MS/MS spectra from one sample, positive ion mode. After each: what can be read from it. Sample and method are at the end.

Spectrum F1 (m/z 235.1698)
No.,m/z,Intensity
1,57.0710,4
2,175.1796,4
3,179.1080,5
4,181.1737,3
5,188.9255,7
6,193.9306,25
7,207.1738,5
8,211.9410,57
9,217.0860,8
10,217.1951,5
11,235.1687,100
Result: Ion formula probably C15H23O2+. May be an in-source fragment. Retention time: 3589 s.

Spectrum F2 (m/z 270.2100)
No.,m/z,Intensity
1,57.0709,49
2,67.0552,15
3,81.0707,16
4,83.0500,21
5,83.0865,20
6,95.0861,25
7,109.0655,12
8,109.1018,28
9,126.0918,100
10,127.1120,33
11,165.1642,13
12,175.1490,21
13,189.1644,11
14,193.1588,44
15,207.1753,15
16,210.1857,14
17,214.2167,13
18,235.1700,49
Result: C15H28NO3+; most likely C15H27NO3 as [M+H]+. No structure assigned. Retention time: 3575 s.
Peak formulas, by exact mass: 57.0709 C4H9+; 67.0552 C5H7+; 81.0707 C6H9+ (C9H19NO3 lost); 83.0500 C5H7O+ (C10H21NO2 lost); 83.0865 C6H11+ (C9H17NO3 lost); 95.0861 C7H11+ (C8H17NO3 lost); 109.0655 C7H9O+ (C8H19NO2 lost); 109.1018 C8H13+ (C7H15NO3 lost); 126.0918 C7H12NO+ (C8H16O2 lost); 127.1120 C8H15O+ (C7H13NO2 lost); 165.1642 C12H21+ (C3H7NO3 lost); 175.1490 C13H19+ (C2H9NO3 lost); 189.1644 C14H21+ (CH7NO3 lost); 193.1588 C13H21O+ (C2H7NO2 lost); 207.1753 C14H23O+ (CH5NO2 lost); 210.1857 C13H24NO+ (C2H4O2 lost); 214.2167 C13H28NO+ (C2O2 lost); 235.1700 C15H23O2+ (H2O + NH3 lost)

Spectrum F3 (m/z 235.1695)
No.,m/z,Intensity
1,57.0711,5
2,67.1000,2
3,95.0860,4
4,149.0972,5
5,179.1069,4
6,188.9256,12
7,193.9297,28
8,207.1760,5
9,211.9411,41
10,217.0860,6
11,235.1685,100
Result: Ion formula probably C15H23O2+. May be an in-source fragment. Retention time: 3588 s.

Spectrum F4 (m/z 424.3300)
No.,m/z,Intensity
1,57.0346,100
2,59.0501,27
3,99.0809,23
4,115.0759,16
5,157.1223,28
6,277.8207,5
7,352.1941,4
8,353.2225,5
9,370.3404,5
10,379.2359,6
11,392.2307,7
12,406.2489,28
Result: Tentatively C=CCOCC(C)OCC(C)OCC(C)OCC(C)OCC(C)OCC(C)O (C21H42O7, [M+NH4]+). Likely class: Organooxygen compounds. Retention time: 3574 s.
Possible structures for C21H42O7 [M+NH4]+ (probability): C=CCOCC(C)OCC(C)OCC(C)OCC(C)OCC(C)OCC(C)O 0.57; C=CCOC(C)COC(C)COC(C)COC(C)COC(C)COC(C)CO (in silico) 0.03; other 0.40
Peak formulas, by exact mass: 57.0346 C3H5O+; 59.0501 C3H7O+; 99.0809 C6H11O+; 115.0759 C6H11O2+; 157.1223 C9H17O2+

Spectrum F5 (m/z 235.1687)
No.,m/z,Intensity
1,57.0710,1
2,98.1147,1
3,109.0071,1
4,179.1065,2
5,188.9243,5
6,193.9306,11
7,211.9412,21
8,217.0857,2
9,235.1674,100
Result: Composition C13H24NaO2+; not identified further. Another ion of the same compound would help confirm this. Retention time: 3576 s.

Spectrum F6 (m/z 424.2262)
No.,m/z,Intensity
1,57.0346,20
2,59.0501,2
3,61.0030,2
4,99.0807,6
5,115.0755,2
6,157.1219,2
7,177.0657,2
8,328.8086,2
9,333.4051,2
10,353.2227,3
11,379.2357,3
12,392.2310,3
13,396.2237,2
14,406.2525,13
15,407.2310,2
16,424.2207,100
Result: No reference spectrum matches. Formula: undetermined. Low-mass fragments fit 59.0501 C3H7O+, 57.0346 C3H5O+. Retention time: 3580 s.

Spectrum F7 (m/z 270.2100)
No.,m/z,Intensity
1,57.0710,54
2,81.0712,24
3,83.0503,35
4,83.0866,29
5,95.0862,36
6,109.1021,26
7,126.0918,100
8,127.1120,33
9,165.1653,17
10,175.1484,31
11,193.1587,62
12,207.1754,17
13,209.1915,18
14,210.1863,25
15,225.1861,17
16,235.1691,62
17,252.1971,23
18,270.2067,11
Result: C15H28NO3+; most likely C15H27NO3 as [M+H]+. No structure assigned. Retention time: 3574 s.
Peak formulas, by exact mass: 57.0710 C4H9+; 83.0503 C5H7O+ (C10H21NO2 lost); 83.0866 C6H11+ (C9H17NO3 lost); 95.0862 C7H11+ (C8H17NO3 lost); 109.1021 C8H13+ (C7H15NO3 lost); 126.0918 C7H12NO+ (C8H16O2 lost); 127.1120 C8H15O+ (C7H13NO2 lost); 175.1484 C13H19+ (C2H9NO3 lost); 193.1587 C13H21O+ (C2H7NO2 lost); 207.1754 C14H23O+ (CH5NO2 lost); 209.1915 C14H25O+ (CH3NO2 lost); 210.1863 C13H24NO+ (C2H4O2 lost); 225.1861 C14H25O2+ (CH3NO lost); 235.1691 C15H23O2+ (H2O + NH3 lost); 252.1971 C15H26NO2+ (H2O lost); 270.2067 precursor

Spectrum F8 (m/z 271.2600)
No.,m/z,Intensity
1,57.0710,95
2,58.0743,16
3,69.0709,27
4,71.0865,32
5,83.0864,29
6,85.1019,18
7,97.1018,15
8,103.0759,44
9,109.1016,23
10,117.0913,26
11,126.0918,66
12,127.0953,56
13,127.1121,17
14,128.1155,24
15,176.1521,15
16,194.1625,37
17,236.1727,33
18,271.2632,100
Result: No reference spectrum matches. Formula: undetermined. Low-mass fragments fit 71.0865 C5H11+, 69.0709 C5H9+, 57.0710 C4H9+. Retention time: 3587 s.

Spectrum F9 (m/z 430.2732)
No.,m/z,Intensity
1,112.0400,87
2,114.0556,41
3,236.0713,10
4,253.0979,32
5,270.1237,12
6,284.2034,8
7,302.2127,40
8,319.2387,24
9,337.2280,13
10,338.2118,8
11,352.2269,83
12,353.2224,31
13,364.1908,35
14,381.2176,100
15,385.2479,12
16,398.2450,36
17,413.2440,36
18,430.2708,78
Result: Ion formula probably C24H36N3O4+. Retention time: 3572 s.
Peak formulas, by exact mass: 112.0400 C5H6NO2+; 114.0556 C5H8NO2+; 236.0713 C15H10NO2+ (C9H26N2O2 lost); 270.1237 C15H16N3O2+ (C9H20O2 lost); 302.2127 C19H28NO2+ (C5H8N2O2 lost); 319.2387 C19H31N2O2+ (C5H5NO2 lost); 337.2280 C22H29N2O+ (C2H7NO3 lost); 338.2118 C22H28NO2+ (C2H8N2O2 lost); 352.2269 C23H30NO2+ (CH6N2O2 lost); 353.2224 C22H29N2O2+ (C2H7NO2 lost); 381.2176 C23H29N2O3+ (CH7NO lost); 385.2479 C23H33N2O3+ (CH3NO lost); 398.2450 C23H32N3O3+ (CH4O lost); 413.2440 C24H33N2O4+ (NH3 lost); 430.2708 precursor

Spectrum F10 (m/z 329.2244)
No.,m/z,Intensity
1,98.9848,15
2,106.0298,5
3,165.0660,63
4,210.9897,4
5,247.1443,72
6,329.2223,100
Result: Ion formula probably C20H29N2O2+. A better scan would help confirm this. Retention time: 3569 s.
Possible structures for C20H28N2O2 [M+H]+ (probability): 1-N,4-N-dicyclohexylbenzene-1,4-dicarboxamide, O=C(NC1CCCCC1)c1ccc(C(=O)NC2CCCCC2)cc1 0.07; 4-N,4-N-dicyclohexylbenzene-1,4-dicarboxamide, NC(=O)c1ccc(C(=O)N(C2CCCCC2)C2CCCCC2)cc1 0.05; other 0.88
Peak formulas, by exact mass: 106.0298 C6H4NO+; 165.0660 C8H9N2O2+ (C12H20 lost); 247.1443 C14H19N2O2+ (C6H10 lost); 329.2223 precursor

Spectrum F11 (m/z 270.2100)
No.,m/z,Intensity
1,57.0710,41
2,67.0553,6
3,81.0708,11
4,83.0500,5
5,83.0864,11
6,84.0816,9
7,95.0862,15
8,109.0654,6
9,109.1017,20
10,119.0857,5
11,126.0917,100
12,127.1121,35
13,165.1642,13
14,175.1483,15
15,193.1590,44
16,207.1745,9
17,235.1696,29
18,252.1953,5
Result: C15H28NO3+; most likely C15H27NO3 as [M+H]+. No structure assigned. Retention time: 3584 s.
Peak formulas, by exact mass: 57.0710 C4H9+; 67.0553 C5H7+; 81.0708 C6H9+ (C9H19NO3 lost); 83.0500 C5H7O+ (C10H21NO2 lost); 83.0864 C6H11+ (C9H17NO3 lost); 84.0816 C5H10N+ (C10H18O3 lost); 95.0862 C7H11+ (C8H17NO3 lost); 109.0654 C7H9O+ (C8H19NO2 lost); 109.1017 C8H13+ (C7H15NO3 lost); 119.0857 C9H11+ (C6H17NO3 lost); 126.0917 C7H12NO+ (C8H16O2 lost); 127.1121 C8H15O+ (C7H13NO2 lost); 165.1642 C12H21+ (C3H7NO3 lost); 175.1483 C13H19+ (C2H9NO3 lost); 193.1590 C13H21O+ (C2H7NO2 lost); 207.1745 C14H23O+ (CH5NO2 lost); 235.1696 C15H23O2+ (H2O + NH3 lost); 252.1953 C15H26NO2+ (H2O lost)

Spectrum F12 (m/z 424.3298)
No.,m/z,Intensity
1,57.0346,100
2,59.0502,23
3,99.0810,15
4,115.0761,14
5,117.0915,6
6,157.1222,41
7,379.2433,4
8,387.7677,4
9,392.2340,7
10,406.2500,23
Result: Tentatively C=CCOCC(C)OCC(C)OCC(C)OCC(C)OCC(C)OCC(C)O (C21H42O7, [M+NH4]+). Likely class: Organooxygen compounds. Retention time: 3569 s.
Possible structures for C21H42O7 [M+NH4]+ (probability): C=CCOCC(C)OCC(C)OCC(C)OCC(C)OCC(C)OCC(C)O 0.59; C=CCOC(C)COC(C)COC(C)COC(C)COC(C)COC(C)CO (in silico) 0.03; other 0.38
Peak formulas, by exact mass: 57.0346 C3H5O+; 59.0502 C3H7O+; 99.0810 C6H11O+; 115.0761 C6H11O2+; 117.0915 C6H13O2+; 157.1222 C9H17O2+

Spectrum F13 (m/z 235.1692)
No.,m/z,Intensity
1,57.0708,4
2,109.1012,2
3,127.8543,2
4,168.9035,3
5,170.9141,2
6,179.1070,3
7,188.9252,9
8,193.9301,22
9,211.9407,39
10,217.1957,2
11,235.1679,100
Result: Composition C13H24NaO2+; not identified further. Another ion of the same compound would help confirm this. Retention time: 3584 s.

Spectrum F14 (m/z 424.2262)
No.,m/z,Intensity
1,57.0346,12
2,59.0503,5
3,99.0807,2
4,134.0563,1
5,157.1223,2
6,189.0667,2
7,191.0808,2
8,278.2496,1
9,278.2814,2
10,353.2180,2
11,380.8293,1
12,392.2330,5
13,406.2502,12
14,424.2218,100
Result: Ion formula probably C24H30N3O4+. Retention time: 3584 s.

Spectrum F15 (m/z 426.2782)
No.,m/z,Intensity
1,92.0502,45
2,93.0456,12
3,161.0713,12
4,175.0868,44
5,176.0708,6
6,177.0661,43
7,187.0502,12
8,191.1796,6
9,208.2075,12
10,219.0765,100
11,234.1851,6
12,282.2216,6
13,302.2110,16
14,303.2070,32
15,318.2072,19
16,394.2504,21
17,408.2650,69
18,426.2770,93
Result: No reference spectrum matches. Formula candidates: C25H36N3O3+ (98% of fragment height). The first would be C25H35N3O3 as [M+H]+. Under C25H36N3O3+: peaks explained: 408.2650 C25H34N3O2+, 394.2504 C24H32N3O2+, 318.2072 C19H28NO3+, 303.2070 C18H27N2O2+, 302.2110 C19H28NO2+, 282.2216 C20H28N+, 234.1851 C15H24NO+, 219.0765 C11H11N2O3+, 208.2075 C14H26N+, 191.1796 C14H23+, 187.0502 C10H7N2O2+, 177.0661 C9H9N2O2+, 176.0708 C10H10NO2+, 175.0868 C10H11N2O+, 161.0713 C9H9N2O+, 93.0456 C5H5N2+, 92.0502 C6H6N+. Losses from the precursor: H2O to 408.2650, CH4O to 394.2504. Retention time: 3589 s.

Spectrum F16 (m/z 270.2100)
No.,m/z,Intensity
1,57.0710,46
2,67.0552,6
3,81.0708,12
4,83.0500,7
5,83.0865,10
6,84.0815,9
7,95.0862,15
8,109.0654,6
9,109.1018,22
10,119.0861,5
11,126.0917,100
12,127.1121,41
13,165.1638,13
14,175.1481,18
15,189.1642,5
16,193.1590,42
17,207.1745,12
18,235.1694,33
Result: C15H28NO3+; most likely C15H27NO3 as [M+H]+. No structure assigned. Retention time: 3582 s.
Peak formulas, by exact mass: 57.0710 C4H9+; 67.0552 C5H7+; 81.0708 C6H9+ (C9H19NO3 lost); 83.0500 C5H7O+ (C10H21NO2 lost); 83.0865 C6H11+ (C9H17NO3 lost); 84.0815 C5H10N+ (C10H18O3 lost); 95.0862 C7H11+ (C8H17NO3 lost); 109.0654 C7H9O+ (C8H19NO2 lost); 109.1018 C8H13+ (C7H15NO3 lost); 119.0861 C9H11+ (C6H17NO3 lost); 126.0917 C7H12NO+ (C8H16O2 lost); 127.1121 C8H15O+ (C7H13NO2 lost); 165.1638 C12H21+ (C3H7NO3 lost); 175.1481 C13H19+ (C2H9NO3 lost); 189.1642 C14H21+ (CH7NO3 lost); 193.1590 C13H21O+ (C2H7NO2 lost); 207.1745 C14H23O+ (CH5NO2 lost); 235.1694 C15H23O2+ (H2O + NH3 lost)

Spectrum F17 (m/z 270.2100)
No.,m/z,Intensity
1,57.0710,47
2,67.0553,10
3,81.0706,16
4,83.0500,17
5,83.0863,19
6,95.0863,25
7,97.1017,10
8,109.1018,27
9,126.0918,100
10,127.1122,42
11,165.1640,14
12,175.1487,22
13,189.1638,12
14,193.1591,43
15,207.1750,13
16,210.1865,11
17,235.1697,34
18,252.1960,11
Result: C15H28NO3+; most likely C15H27NO3 as [M+H]+. No structure assigned. Retention time: 3577 s.
Peak formulas, by exact mass: 57.0710 C4H9+; 67.0553 C5H7+; 81.0706 C6H9+ (C9H19NO3 lost); 83.0500 C5H7O+ (C10H21NO2 lost); 83.0863 C6H11+ (C9H17NO3 lost); 95.0863 C7H11+ (C8H17NO3 lost); 97.1017 C7H13+ (C8H15NO3 lost); 109.1018 C8H13+ (C7H15NO3 lost); 126.0918 C7H12NO+ (C8H16O2 lost); 127.1122 C8H15O+ (C7H13NO2 lost); 165.1640 C12H21+ (C3H7NO3 lost); 175.1487 C13H19+ (C2H9NO3 lost); 189.1638 C14H21+ (CH7NO3 lost); 193.1591 C13H21O+ (C2H7NO2 lost); 207.1750 C14H23O+ (CH5NO2 lost); 210.1865 C13H24NO+ (C2H4O2 lost); 235.1697 C15H23O2+ (H2O + NH3 lost); 252.1960 C15H26NO2+ (H2O lost)

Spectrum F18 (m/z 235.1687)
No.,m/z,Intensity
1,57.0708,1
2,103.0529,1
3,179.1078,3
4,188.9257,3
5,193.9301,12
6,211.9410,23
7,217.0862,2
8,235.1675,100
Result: Composition C13H24NaO2+; not identified further. Another ion of the same compound would help confirm this. Retention time: 3575 s.

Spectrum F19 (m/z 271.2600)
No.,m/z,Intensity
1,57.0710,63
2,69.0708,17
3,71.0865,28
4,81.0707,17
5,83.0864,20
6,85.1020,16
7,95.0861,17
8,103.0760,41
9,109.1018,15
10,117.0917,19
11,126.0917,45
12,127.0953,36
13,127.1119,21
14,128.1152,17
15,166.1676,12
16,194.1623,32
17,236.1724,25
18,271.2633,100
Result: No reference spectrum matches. Formula: undetermined. Low-mass fragments fit 71.0865 C5H11+, 69.0708 C5H9+. Retention time: 3585 s.

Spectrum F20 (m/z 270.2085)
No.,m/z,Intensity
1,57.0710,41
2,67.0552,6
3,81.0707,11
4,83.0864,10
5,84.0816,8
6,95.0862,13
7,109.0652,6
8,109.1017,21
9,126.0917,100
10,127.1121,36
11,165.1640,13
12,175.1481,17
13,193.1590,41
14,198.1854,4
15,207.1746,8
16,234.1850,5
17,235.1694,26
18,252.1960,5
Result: C15H28NO3+; most likely C15H27NO3 as [M+H]+. No structure assigned. Retention time: 3590 s.
Peak formulas, by exact mass: 57.0710 C4H9+; 67.0552 C5H7+; 81.0707 C6H9+ (C9H19NO3 lost); 83.0864 C6H11+ (C9H17NO3 lost); 84.0816 C5H10N+ (C10H18O3 lost); 95.0862 C7H11+ (C8H17NO3 lost); 109.0652 C7H9O+ (C8H19NO2 lost); 109.1017 C8H13+ (C7H15NO3 lost); 126.0917 C7H12NO+ (C8H16O2 lost); 127.1121 C8H15O+ (C7H13NO2 lost); 165.1640 C12H21+ (C3H7NO3 lost); 175.1481 C13H19+ (C2H9NO3 lost); 193.1590 C13H21O+ (C2H7NO2 lost); 198.1854 C12H24NO+ (C3H4O2 lost); 207.1746 C14H23O+ (CH5NO2 lost); 234.1850 C15H24NO+ (2 H2O lost); 235.1694 C15H23O2+ (H2O + NH3 lost); 252.1960 C15H26NO2+ (H2O lost)

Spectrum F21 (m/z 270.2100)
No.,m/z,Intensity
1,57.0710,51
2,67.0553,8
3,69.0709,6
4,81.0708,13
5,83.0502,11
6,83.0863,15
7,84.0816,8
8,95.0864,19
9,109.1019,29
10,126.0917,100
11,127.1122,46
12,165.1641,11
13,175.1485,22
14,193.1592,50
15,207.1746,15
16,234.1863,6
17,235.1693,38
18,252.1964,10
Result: C15H28NO3+; most likely C15H27NO3 as [M+H]+. No structure assigned. Retention time: 3579 s.
Peak formulas, by exact mass: 57.0710 C4H9+; 67.0553 C5H7+; 69.0709 C5H9+; 81.0708 C6H9+ (C9H19NO3 lost); 83.0502 C5H7O+ (C10H21NO2 lost); 83.0863 C6H11+ (C9H17NO3 lost); 84.0816 C5H10N+ (C10H18O3 lost); 95.0864 C7H11+ (C8H17NO3 lost); 109.1019 C8H13+ (C7H15NO3 lost); 126.0917 C7H12NO+ (C8H16O2 lost); 127.1122 C8H15O+ (C7H13NO2 lost); 165.1641 C12H21+ (C3H7NO3 lost); 175.1485 C13H19+ (C2H9NO3 lost); 193.1592 C13H21O+ (C2H7NO2 lost); 207.1746 C14H23O+ (CH5NO2 lost); 234.1863 C15H24NO+ (2 H2O lost); 235.1693 C15H23O2+ (H2O + NH3 lost); 252.1964 C15H26NO2+ (H2O lost)

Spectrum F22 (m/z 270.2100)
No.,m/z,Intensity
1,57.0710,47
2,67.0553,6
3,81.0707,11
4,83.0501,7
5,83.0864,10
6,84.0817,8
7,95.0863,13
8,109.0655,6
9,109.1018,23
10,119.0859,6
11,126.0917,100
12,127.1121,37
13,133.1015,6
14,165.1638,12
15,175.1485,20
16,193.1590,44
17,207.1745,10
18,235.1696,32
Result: C15H28NO3+; most likely C15H27NO3 as [M+H]+. No structure assigned. Retention time: 3581 s.
Peak formulas, by exact mass: 57.0710 C4H9+; 67.0553 C5H7+; 81.0707 C6H9+ (C9H19NO3 lost); 83.0501 C5H7O+ (C10H21NO2 lost); 83.0864 C6H11+ (C9H17NO3 lost); 84.0817 C5H10N+ (C10H18O3 lost); 95.0863 C7H11+ (C8H17NO3 lost); 109.0655 C7H9O+ (C8H19NO2 lost); 109.1018 C8H13+ (C7H15NO3 lost); 119.0859 C9H11+ (C6H17NO3 lost); 126.0917 C7H12NO+ (C8H16O2 lost); 127.1121 C8H15O+ (C7H13NO2 lost); 133.1015 C10H13+ (C5H15NO3 lost); 165.1638 C12H21+ (C3H7NO3 lost); 175.1485 C13H19+ (C2H9NO3 lost); 193.1590 C13H21O+ (C2H7NO2 lost); 207.1745 C14H23O+ (CH5NO2 lost); 235.1696 C15H23O2+ (H2O + NH3 lost)

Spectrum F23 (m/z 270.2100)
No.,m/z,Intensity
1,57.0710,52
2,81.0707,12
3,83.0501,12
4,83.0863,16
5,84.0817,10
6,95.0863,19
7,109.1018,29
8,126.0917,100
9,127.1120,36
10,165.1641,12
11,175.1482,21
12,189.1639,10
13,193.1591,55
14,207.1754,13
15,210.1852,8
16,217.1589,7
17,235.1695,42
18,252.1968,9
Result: C15H28NO3+; most likely C15H27NO3 as [M+H]+. No structure assigned. Retention time: 3578 s.
Peak formulas, by exact mass: 57.0710 C4H9+; 81.0707 C6H9+ (C9H19NO3 lost); 83.0501 C5H7O+ (C10H21NO2 lost); 83.0863 C6H11+ (C9H17NO3 lost); 84.0817 C5H10N+ (C10H18O3 lost); 95.0863 C7H11+ (C8H17NO3 lost); 109.1018 C8H13+ (C7H15NO3 lost); 126.0917 C7H12NO+ (C8H16O2 lost); 127.1120 C8H15O+ (C7H13NO2 lost); 165.1641 C12H21+ (C3H7NO3 lost); 175.1482 C13H19+ (C2H9NO3 lost); 189.1639 C14H21+ (CH7NO3 lost); 193.1591 C13H21O+ (C2H7NO2 lost); 207.1754 C14H23O+ (CH5NO2 lost); 210.1852 C13H24NO+ (C2H4O2 lost); 217.1589 C15H21O+ (2 H2O + NH3 lost); 235.1695 C15H23O2+ (H2O + NH3 lost); 252.1968 C15H26NO2+ (H2O lost)

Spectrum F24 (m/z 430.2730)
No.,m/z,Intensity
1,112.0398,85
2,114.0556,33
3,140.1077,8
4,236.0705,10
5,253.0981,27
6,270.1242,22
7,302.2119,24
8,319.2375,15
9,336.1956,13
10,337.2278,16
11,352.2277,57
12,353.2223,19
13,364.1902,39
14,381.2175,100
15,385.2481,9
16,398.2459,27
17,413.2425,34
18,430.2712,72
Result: Ion formula probably C24H36N3O4+. Retention time: 3570 s.
Peak formulas, by exact mass: 112.0398 C5H6NO2+; 114.0556 C5H8NO2+; 140.1077 C8H14NO+; 236.0705 C15H10NO2+ (C9H26N2O2 lost); 270.1242 C15H16N3O2+ (C9H20O2 lost); 302.2119 C19H28NO2+ (C5H8N2O2 lost); 319.2375 C19H31N2O2+ (C5H5NO2 lost); 336.1956 C22H26NO2+ (C2H10N2O2 lost); 337.2278 C22H29N2O+ (C2H7NO3 lost); 352.2277 C23H30NO2+ (CH6N2O2 lost); 353.2223 C22H29N2O2+ (C2H7NO2 lost); 381.2175 C23H29N2O3+ (CH7NO lost); 385.2481 C23H33N2O3+ (CH3NO lost); 398.2459 C23H32N3O3+ (CH4O lost); 413.2425 C24H33N2O4+ (NH3 lost); 430.2712 precursor

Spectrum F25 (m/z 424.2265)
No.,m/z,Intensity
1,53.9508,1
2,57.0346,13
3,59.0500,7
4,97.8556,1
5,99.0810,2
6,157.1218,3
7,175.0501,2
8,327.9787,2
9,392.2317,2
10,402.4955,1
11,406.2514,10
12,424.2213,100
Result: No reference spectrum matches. Formula: undetermined. Low-mass fragments fit 99.0810 C6H11O+, 59.0500 C3H7O+, 57.0346 C3H5O+. Retention time: 3581 s.

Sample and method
Organism: Streptomyces coelicolor
Instrument: Diones UltiMate 3000
Preparation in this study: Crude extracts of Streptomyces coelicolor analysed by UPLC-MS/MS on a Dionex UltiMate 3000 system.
Dataset: Streptomyces data August 2019
Tags: Streptomyces
MassIVE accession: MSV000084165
